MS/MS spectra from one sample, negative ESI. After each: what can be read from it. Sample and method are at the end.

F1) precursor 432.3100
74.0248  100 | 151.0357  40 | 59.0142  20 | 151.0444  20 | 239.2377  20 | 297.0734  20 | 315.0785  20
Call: [M-H]- of C26H43NO4; best candidate, uncertain: Glycolithocholic acid, CC(CCC(=O)NCC(=O)O)C1CCC2C3CCC4CC(O)CCC4(C)C3CCC12C. RT = 3.0 min.
Chance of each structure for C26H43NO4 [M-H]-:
- 61% Glycolithocholic acid, CC(CCC(=O)NCC(=O)O)C1CCC2C3CCC4CC(O)CCC4(C)C3CCC12C
- 39% other
Annotated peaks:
- 59.0142 = C2H3O2-
- 74.0248 = C2H4NO2-
- 239.2377 = C16H31O-

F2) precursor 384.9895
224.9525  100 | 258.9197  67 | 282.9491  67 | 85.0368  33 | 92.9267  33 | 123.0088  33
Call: Likely inorganic or metal-containing ion. The spectrum may be mixed. RT = 3.0 min

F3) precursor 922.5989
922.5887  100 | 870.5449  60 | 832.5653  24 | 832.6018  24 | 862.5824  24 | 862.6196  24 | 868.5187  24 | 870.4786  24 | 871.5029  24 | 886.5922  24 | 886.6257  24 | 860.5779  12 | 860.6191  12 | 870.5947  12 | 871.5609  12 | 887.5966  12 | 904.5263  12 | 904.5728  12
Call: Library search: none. No confident formula. Neutral losses: HCl to 886.6257, C2H4O2 to 862.5824. RT = 3.0 min

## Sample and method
Sample origin: Homo sapiens
Mass spectrometer: ABI Sciex 6600 TripleTOF
Study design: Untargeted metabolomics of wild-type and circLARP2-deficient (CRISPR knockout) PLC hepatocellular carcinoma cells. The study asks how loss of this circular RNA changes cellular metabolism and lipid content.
Material: Cultured cells
Genotype: circLARP2 knockout
Strain: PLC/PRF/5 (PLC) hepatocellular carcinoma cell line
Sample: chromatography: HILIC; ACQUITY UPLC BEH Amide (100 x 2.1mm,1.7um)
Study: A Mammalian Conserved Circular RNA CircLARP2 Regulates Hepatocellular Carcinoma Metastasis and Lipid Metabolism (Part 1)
